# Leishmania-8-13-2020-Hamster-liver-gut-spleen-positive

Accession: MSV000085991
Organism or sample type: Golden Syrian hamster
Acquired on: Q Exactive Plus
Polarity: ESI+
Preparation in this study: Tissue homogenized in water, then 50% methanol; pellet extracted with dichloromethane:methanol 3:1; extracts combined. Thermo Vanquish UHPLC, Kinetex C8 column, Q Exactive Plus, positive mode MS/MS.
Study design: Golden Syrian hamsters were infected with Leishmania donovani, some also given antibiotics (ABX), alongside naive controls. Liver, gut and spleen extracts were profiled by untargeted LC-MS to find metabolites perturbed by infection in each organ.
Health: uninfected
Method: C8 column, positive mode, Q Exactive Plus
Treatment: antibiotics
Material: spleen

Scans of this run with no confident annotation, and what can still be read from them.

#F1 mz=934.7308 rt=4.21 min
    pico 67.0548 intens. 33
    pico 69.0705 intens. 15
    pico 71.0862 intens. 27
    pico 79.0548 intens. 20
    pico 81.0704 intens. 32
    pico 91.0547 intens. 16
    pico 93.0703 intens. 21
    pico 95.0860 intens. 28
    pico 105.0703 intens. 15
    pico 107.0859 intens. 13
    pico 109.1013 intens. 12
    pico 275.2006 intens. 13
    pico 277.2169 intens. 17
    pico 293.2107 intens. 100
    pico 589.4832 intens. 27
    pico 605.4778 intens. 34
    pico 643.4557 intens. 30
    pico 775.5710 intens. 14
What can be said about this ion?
Fragments with one fitting formula: 109.1013 C8H13+, 107.0859 C8H11+, 105.0703 C8H9+, 95.0860 C7H11+, 93.0703 C7H9+, 91.0547 C7H7+, 81.0704 C6H9+, 79.0548 C6H7+, 71.0862 C5H11+, 69.0705 C5H9+, 67.0548 C5H7+. Commonly read as 91.0547 (benzyl or tropylium), though other structures fit.

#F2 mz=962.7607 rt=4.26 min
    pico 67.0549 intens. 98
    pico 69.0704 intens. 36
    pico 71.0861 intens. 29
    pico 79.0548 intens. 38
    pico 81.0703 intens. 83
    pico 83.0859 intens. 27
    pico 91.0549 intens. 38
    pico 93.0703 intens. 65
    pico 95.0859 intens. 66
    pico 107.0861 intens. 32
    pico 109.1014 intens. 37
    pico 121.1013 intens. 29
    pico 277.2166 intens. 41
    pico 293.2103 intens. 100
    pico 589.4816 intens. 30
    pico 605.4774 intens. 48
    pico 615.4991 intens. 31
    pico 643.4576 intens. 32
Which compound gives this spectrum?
Fragments with one fitting formula: 121.1013 C9H13+, 109.1014 C8H13+, 107.0861 C8H11+, 95.0859 C7H11+, 93.0703 C7H9+, 91.0549 C7H7+, 83.0859 C6H11+, 81.0703 C6H9+, 79.0548 C6H7+, 71.0861 C5H11+, 69.0704 C5H9+, 67.0549 C5H7+. Commonly read as 91.0549 (benzyl or tropylium), though other structures fit.

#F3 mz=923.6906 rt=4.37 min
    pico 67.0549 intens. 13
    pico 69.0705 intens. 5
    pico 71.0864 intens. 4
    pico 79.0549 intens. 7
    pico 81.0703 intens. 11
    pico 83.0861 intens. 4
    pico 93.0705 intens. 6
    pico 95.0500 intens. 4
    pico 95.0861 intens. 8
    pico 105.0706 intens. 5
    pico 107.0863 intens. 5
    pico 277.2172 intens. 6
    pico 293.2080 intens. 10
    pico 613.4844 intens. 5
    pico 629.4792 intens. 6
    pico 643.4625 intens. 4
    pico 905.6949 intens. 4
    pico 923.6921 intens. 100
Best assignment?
Tentative composition C55H96NaO9+. This spectrum alone may not be enough to confirm it. (p = 0.58).
Peak formulas, by exact mass: 67.0549: C5H7+ | 69.0705: C5H9+ | 71.0864: C5H11+ | 79.0549: C6H7+ | 81.0703: C6H9+ | 83.0861: C6H11+ | 93.0705: C7H9+ | 95.0500: C6H7O+ | 95.0861: C7H11+ | 105.0706: C8H9+ | 107.0863: C8H11+ | 277.2172: C18H29O2+ | 293.2080: C16H30NaO3+ | 923.6921: C55H96NaO9+ precursor

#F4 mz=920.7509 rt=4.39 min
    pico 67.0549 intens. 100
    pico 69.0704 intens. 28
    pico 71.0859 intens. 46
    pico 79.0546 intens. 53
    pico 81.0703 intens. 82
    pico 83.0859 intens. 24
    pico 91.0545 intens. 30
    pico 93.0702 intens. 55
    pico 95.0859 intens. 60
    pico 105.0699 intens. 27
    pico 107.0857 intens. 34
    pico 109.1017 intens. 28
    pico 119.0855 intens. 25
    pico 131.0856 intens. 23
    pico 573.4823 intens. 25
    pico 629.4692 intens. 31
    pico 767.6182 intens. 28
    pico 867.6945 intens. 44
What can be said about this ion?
Fragments with one fitting formula: 131.0856 C10H11+, 119.0855 C9H11+, 109.1017 C8H13+, 107.0857 C8H11+, 105.0699 C8H9+, 95.0859 C7H11+, 93.0702 C7H9+, 91.0545 C7H7+, 83.0859 C6H11+, 81.0703 C6H9+, 79.0546 C6H7+, 71.0859 C5H11+, 69.0704 C5H9+, 67.0549 C5H7+. Commonly read as 91.0545 (benzyl or tropylium), though other structures fit.

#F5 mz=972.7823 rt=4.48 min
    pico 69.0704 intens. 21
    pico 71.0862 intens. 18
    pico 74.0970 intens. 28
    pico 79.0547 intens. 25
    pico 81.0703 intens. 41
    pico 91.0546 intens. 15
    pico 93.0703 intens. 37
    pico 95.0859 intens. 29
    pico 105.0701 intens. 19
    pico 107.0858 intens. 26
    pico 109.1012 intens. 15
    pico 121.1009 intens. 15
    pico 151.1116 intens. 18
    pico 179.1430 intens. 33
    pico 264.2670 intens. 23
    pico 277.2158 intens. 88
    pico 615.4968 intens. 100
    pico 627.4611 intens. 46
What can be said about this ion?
Fragments with one fitting formula: 121.1009 C9H13+, 109.1012 C8H13+, 107.0858 C8H11+, 105.0701 C8H9+, 95.0859 C7H11+, 93.0703 C7H9+, 91.0546 C7H7+, 81.0703 C6H9+, 79.0547 C6H7+, 74.0970 C4H12N+, 71.0862 C5H11+, 69.0704 C5H9+. Commonly read as 91.0546 (benzyl or tropylium), though other structures fit.

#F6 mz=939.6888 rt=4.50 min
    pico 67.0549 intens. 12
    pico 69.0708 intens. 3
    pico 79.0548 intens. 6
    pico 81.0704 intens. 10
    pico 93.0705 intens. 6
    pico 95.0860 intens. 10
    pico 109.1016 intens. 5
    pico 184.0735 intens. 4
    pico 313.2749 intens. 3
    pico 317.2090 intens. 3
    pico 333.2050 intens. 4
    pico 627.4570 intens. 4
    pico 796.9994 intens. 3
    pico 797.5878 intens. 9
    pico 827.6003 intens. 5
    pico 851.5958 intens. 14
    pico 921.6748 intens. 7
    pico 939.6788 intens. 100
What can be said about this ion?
Fragments with one fitting formula: 109.1016 C8H13+, 95.0860 C7H11+, 93.0705 C7H9+, 81.0704 C6H9+, 79.0548 C6H7+, 69.0708 C5H9+, 67.0549 C5H7+.

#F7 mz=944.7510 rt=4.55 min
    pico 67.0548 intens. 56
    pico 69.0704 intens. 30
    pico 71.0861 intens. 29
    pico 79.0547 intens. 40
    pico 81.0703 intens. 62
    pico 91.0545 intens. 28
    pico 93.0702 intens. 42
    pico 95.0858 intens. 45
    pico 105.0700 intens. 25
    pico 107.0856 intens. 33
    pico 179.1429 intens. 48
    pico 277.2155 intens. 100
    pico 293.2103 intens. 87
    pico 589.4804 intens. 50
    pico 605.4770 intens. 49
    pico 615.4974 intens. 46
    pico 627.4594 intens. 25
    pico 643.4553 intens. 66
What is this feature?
Fragments with one fitting formula: 107.0856 C8H11+, 105.0700 C8H9+, 95.0858 C7H11+, 93.0702 C7H9+, 91.0545 C7H7+, 81.0703 C6H9+, 79.0547 C6H7+, 71.0861 C5H11+, 69.0704 C5H9+, 67.0548 C5H7+. Commonly read as 91.0545 (benzyl or tropylium), though other structures fit.

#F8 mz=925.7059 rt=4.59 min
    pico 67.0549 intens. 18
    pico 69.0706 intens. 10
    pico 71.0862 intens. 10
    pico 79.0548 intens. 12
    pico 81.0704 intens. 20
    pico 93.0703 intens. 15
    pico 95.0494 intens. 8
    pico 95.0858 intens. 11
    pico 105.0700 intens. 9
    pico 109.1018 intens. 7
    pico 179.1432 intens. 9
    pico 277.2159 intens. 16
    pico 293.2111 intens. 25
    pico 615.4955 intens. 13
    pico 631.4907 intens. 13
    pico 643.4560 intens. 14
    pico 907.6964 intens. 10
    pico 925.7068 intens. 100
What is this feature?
Fragments with one fitting formula: 109.1018 C8H13+, 105.0700 C8H9+, 95.0858 C7H11+, 93.0703 C7H9+, 81.0704 C6H9+, 79.0548 C6H7+, 71.0862 C5H11+, 69.0706 C5H9+, 67.0549 C5H7+.

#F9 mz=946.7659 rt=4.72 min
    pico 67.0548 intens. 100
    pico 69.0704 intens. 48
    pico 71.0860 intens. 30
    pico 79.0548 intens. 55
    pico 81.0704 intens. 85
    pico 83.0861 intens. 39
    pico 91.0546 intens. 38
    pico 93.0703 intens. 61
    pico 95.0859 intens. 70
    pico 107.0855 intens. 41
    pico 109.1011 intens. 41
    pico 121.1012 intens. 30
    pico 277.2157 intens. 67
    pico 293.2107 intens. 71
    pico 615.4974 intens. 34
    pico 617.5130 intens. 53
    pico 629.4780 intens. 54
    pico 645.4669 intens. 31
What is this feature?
Fragments with one fitting formula: 121.1012 C9H13+, 109.1011 C8H13+, 107.0855 C8H11+, 95.0859 C7H11+, 93.0703 C7H9+, 91.0546 C7H7+, 83.0861 C6H11+, 81.0704 C6H9+, 79.0548 C6H7+, 71.0860 C5H11+, 69.0704 C5H9+, 67.0548 C5H7+. Commonly read as 91.0546 (benzyl or tropylium), though other structures fit.

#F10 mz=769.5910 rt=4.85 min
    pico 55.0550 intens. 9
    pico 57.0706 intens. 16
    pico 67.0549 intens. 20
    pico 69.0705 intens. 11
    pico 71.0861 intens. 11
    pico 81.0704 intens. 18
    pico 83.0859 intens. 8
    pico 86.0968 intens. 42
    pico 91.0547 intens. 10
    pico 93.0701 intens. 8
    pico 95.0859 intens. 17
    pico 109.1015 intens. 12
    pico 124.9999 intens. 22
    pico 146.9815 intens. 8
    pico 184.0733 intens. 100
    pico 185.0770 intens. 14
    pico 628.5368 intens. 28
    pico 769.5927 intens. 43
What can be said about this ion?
Likely the lipid PC O-36:4 (C44H82NO7P, [M+H]+). The selected precursor is its M+1 isotope peak. (p = 0.90)

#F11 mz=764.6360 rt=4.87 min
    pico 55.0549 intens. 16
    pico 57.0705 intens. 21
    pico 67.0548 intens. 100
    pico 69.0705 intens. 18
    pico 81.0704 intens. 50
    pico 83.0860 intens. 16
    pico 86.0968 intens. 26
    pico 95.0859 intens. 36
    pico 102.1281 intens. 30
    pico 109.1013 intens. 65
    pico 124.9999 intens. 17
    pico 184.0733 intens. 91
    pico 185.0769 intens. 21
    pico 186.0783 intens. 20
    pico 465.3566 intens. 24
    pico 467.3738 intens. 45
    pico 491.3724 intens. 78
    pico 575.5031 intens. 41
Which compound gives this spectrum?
Fragments with one fitting formula: 109.1013 C8H13+, 102.1281 C6H16N+, 95.0859 C7H11+, 86.0968 C5H12N+, 83.0860 C6H11+, 81.0704 C6H9+, 69.0705 C5H9+, 67.0548 C5H7+, 57.0705 C4H9+, 55.0549 C4H7+.

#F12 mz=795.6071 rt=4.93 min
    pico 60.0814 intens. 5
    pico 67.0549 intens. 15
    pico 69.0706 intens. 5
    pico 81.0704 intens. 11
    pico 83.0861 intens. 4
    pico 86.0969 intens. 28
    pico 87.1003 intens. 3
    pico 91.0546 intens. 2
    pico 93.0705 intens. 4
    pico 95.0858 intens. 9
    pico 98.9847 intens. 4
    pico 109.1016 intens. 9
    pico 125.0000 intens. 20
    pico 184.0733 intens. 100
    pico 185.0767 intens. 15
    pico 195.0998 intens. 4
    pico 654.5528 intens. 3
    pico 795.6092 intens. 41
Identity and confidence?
Likely the lipid PC O-38:5 (C46H84NO7P, [M+H]+). The selected precursor is its M+1 isotope peak. (p = 0.77)

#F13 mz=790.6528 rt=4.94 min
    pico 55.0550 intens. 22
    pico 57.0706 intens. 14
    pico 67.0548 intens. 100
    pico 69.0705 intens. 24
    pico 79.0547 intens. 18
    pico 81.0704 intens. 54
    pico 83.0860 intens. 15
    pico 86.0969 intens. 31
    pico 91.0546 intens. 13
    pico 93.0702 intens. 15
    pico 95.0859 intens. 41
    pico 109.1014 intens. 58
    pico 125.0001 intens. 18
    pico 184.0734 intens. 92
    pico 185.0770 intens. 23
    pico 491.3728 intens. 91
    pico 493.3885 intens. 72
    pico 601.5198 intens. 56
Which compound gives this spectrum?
Fragments with one fitting formula: 109.1014 C8H13+, 95.0859 C7H11+, 93.0702 C7H9+, 91.0546 C7H7+, 86.0969 C5H12N+, 83.0860 C6H11+, 81.0704 C6H9+, 79.0547 C6H7+, 69.0705 C5H9+, 67.0548 C5H7+, 57.0706 C4H9+, 55.0550 C4H7+.

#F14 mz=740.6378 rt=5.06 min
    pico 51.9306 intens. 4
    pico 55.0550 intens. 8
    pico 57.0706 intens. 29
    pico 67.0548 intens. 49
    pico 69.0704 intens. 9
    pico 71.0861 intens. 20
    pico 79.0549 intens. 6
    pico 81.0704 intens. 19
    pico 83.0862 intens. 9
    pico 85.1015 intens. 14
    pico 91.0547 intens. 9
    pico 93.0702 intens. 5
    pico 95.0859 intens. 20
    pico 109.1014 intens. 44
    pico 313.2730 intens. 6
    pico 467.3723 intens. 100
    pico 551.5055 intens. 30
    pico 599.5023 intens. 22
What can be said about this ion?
Tentative composition C44H86NO7+.
Peak formulas, by exact mass: 55.0550: C4H7+ | 57.0706: C4H9+ | 67.0548: C5H7+ | 69.0704: C5H9+ | 71.0861: C5H11+ | 79.0549: C6H7+ | 81.0704: C6H9+ | 83.0862: C6H11+ | 85.1015: C6H13+ | 91.0547: C7H7+ | 93.0702: C7H9+ | 95.0859: C7H11+ | 109.1014: C8H13+ | 313.2730: C19H37O3+ | 467.3723: C28H51O5+ | 551.5055: C35H67O4+

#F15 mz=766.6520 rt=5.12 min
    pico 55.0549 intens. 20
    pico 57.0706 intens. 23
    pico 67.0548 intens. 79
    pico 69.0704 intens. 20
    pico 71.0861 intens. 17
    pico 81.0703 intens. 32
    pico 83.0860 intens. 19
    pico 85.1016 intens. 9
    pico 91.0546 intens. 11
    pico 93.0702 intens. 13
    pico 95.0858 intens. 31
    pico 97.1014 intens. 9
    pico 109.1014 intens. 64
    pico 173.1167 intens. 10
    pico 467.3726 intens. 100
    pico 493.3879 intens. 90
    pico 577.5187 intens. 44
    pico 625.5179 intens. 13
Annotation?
Tentative composition C46H88NO7+.
Peak formulas, by exact mass: 55.0549: C4H7+ | 57.0706: C4H9+ | 67.0548: C5H7+ | 69.0704: C5H9+ | 71.0861: C5H11+ | 81.0703: C6H9+ | 83.0860: C6H11+ | 85.1016: C6H13+ | 91.0546: C7H7+ | 93.0702: C7H9+ | 95.0858: C7H11+ | 97.1014: C7H13+ | 109.1014: C8H13+ | 173.1167: C9H17O3+ | 467.3726: C28H51O5+ | 493.3879: C30H53O5+ | 577.5187: C37H69O4+

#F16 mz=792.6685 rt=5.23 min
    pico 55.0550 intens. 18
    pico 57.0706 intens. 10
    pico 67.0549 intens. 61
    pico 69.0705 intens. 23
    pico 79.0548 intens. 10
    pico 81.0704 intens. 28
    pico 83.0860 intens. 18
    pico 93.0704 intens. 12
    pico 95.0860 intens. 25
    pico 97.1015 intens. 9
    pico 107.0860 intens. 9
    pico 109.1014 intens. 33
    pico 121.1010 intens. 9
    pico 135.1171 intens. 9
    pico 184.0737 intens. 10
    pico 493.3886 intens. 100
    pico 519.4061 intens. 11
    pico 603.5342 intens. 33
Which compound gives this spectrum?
Tentative composition C48H90NO7+.
Peak formulas, by exact mass: 55.0550: C4H7+ | 57.0706: C4H9+ | 67.0549: C5H7+ | 69.0705: C5H9+ | 79.0548: C6H7+ | 81.0704: C6H9+ | 83.0860: C6H11+ | 93.0704: C7H9+ | 95.0860: C7H11+ | 97.1015: C7H13+ | 107.0860: C8H11+ | 109.1014: C8H13+ | 121.1010: C9H13+ | 135.1171: C10H15+ | 184.0737: C9H12O4+• | 493.3886: C30H53O5+ | 519.4061: C32H55O5+ | 603.5342: C39H71O4+

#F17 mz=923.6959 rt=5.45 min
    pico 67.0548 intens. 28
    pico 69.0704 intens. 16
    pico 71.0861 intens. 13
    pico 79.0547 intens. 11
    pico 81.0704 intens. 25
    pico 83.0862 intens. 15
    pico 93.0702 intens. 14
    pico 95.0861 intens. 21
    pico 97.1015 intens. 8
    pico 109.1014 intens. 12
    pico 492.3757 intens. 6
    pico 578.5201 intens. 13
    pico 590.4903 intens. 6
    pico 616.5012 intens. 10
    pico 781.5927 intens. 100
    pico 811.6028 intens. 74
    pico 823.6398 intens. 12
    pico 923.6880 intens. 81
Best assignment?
Fragments with one fitting formula: 109.1014 C8H13+, 97.1015 C7H13+, 95.0861 C7H11+, 93.0702 C7H9+, 83.0862 C6H11+, 81.0704 C6H9+, 79.0547 C6H7+, 71.0861 C5H11+, 69.0704 C5H9+, 67.0548 C5H7+.

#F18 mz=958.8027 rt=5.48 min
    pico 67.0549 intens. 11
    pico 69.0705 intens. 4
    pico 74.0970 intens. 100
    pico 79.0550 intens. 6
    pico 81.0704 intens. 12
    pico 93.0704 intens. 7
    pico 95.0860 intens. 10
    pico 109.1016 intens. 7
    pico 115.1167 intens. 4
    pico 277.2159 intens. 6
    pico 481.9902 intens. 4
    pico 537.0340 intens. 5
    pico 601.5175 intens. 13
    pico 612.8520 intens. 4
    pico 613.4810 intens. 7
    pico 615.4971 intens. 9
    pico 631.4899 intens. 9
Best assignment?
Fragments with one fitting formula: 109.1016 C8H13+, 95.0860 C7H11+, 93.0704 C7H9+, 81.0704 C6H9+, 79.0550 C6H7+, 74.0970 C4H12N+, 67.0549 C5H7+.

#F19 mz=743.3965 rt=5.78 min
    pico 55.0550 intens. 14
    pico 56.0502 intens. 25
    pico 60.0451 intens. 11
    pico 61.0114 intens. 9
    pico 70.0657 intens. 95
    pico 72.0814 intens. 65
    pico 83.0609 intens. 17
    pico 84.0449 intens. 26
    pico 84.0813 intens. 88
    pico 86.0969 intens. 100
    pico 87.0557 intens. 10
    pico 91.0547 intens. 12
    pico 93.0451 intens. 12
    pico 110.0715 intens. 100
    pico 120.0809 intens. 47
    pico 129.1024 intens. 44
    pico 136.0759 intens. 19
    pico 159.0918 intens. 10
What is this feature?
Fragments with one fitting formula: 159.0918 C10H11N2+, 120.0809 C8H10N+, 93.0451 C5H5N2+, 91.0547 C7H7+, 87.0557 C3H7N2O+, 86.0969 C5H12N+, 84.0813 C5H10N+, 84.0449 C4H6NO+, 83.0609 C4H7N2+, 72.0814 C4H10N+, 70.0657 C4H8N+, 60.0451 C2H6NO+, 56.0502 C3H6N+, 55.0550 C4H7+. Commonly read as 120.0809 (phenylalanine immonium), 84.0813 (lysine or pipecolate immonium), 84.0449 (glutamate or glutamine fragment), though other structures fit.

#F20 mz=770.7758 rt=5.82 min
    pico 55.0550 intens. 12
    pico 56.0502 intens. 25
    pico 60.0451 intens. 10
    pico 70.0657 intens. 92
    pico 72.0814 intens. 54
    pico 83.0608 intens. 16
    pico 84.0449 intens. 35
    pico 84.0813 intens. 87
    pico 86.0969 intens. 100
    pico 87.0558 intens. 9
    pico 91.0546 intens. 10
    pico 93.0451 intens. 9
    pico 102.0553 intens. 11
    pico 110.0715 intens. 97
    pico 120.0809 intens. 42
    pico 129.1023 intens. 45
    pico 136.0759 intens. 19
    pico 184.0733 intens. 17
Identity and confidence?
Fragments with one fitting formula: 120.0809 C8H10N+, 102.0553 C4H8NO2+, 93.0451 C5H5N2+, 91.0546 C7H7+, 87.0558 C3H7N2O+, 86.0969 C5H12N+, 84.0813 C5H10N+, 84.0449 C4H6NO+, 83.0608 C4H7N2+, 72.0814 C4H10N+, 70.0657 C4H8N+, 60.0451 C2H6NO+, 56.0502 C3H6N+, 55.0550 C4H7+. Commonly read as 120.0809 (phenylalanine immonium), 84.0813 (lysine or pipecolate immonium), 84.0449 (glutamate or glutamine fragment), though other structures fit.

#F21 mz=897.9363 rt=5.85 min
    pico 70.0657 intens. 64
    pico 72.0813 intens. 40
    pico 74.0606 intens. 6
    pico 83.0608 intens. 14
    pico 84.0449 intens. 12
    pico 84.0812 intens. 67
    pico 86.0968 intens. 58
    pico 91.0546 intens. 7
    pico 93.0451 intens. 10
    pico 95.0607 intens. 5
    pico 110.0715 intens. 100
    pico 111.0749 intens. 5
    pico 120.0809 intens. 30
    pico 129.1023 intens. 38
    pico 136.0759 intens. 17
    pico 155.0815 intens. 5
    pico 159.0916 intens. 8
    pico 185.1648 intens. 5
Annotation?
Fragments with one fitting formula: 159.0916 C10H11N2+, 120.0809 C8H10N+, 110.0715 C5H8N3+, 95.0607 C5H7N2+, 93.0451 C5H5N2+, 91.0546 C7H7+, 86.0968 C5H12N+, 84.0812 C5H10N+, 84.0449 C4H6NO+, 83.0608 C4H7N2+, 74.0606 C3H8NO+, 72.0813 C4H10N+, 70.0657 C4H8N+. Commonly read as 120.0809 (phenylalanine immonium), 110.0715 (histidine immonium), 86.0968 (leucine or isoleucine immonium), though other structures fit.

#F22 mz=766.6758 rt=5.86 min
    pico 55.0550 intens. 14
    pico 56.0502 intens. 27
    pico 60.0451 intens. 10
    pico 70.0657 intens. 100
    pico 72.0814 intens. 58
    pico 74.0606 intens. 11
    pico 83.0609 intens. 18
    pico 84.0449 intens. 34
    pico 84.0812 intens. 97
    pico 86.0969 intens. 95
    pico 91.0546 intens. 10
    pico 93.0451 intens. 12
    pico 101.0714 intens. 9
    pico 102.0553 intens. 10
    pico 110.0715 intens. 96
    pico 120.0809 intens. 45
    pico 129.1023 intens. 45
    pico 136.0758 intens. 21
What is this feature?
Fragments with one fitting formula: 120.0809 C8H10N+, 102.0553 C4H8NO2+, 101.0714 C4H9N2O+, 93.0451 C5H5N2+, 91.0546 C7H7+, 86.0969 C5H12N+, 84.0812 C5H10N+, 84.0449 C4H6NO+, 83.0609 C4H7N2+, 74.0606 C3H8NO+, 72.0814 C4H10N+, 70.0657 C4H8N+, 60.0451 C2H6NO+, 56.0502 C3H6N+, 55.0550 C4H7+. Commonly read as 120.0809 (phenylalanine immonium), 86.0969 (leucine or isoleucine immonium), 84.0812 (lysine or pipecolate immonium), though other structures fit.

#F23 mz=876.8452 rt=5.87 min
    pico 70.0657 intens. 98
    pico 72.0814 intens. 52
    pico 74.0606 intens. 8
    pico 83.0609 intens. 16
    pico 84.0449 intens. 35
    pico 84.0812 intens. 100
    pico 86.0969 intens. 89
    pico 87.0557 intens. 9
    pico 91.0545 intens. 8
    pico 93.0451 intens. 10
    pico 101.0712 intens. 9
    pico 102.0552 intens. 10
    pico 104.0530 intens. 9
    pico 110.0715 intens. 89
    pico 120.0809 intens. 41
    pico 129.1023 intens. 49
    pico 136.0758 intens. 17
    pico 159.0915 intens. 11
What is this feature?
Fragments with one fitting formula: 159.0915 C10H11N2+, 120.0809 C8H10N+, 102.0552 C4H8NO2+, 101.0712 C4H9N2O+, 93.0451 C5H5N2+, 91.0545 C7H7+, 87.0557 C3H7N2O+, 86.0969 C5H12N+, 84.0812 C5H10N+, 84.0449 C4H6NO+, 83.0609 C4H7N2+, 74.0606 C3H8NO+, 72.0814 C4H10N+, 70.0657 C4H8N+. Commonly read as 120.0809 (phenylalanine immonium), 84.0812 (lysine or pipecolate immonium), 84.0449 (glutamate or glutamine fragment), though other structures fit.

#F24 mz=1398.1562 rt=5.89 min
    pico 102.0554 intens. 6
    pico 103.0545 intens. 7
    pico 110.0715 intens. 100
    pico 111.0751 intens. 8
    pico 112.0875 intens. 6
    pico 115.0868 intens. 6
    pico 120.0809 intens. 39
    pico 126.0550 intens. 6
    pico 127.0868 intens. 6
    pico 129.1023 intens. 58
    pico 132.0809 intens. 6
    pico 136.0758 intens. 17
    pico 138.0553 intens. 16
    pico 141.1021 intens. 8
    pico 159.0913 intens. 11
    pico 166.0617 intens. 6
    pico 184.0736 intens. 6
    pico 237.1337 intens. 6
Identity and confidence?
Fragments with one fitting formula: 159.0913 C10H11N2+, 132.0809 C9H10N+, 120.0809 C8H10N+, 115.0868 C5H11N2O+, 103.0545 C8H7+, 102.0554 C4H8NO2+. Commonly read as 120.0809 (phenylalanine immonium), though other structures fit.

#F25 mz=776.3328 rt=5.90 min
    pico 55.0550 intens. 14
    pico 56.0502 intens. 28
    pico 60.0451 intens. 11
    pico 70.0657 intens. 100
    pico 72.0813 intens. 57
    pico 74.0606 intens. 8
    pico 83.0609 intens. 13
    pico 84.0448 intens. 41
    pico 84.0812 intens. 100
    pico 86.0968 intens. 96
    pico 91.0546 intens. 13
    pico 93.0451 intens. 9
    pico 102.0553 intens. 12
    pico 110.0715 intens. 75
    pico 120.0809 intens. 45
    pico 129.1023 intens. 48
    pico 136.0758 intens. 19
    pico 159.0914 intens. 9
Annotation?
Fragments with one fitting formula: 159.0914 C10H11N2+, 120.0809 C8H10N+, 110.0715 C5H8N3+, 102.0553 C4H8NO2+, 93.0451 C5H5N2+, 91.0546 C7H7+, 86.0968 C5H12N+, 84.0812 C5H10N+, 84.0448 C4H6NO+, 83.0609 C4H7N2+, 74.0606 C3H8NO+, 72.0813 C4H10N+, 70.0657 C4H8N+, 60.0451 C2H6NO+, 56.0502 C3H6N+, 55.0550 C4H7+. Commonly read as 120.0809 (phenylalanine immonium), 110.0715 (histidine immonium), 84.0812 (lysine or pipecolate immonium), though other structures fit.
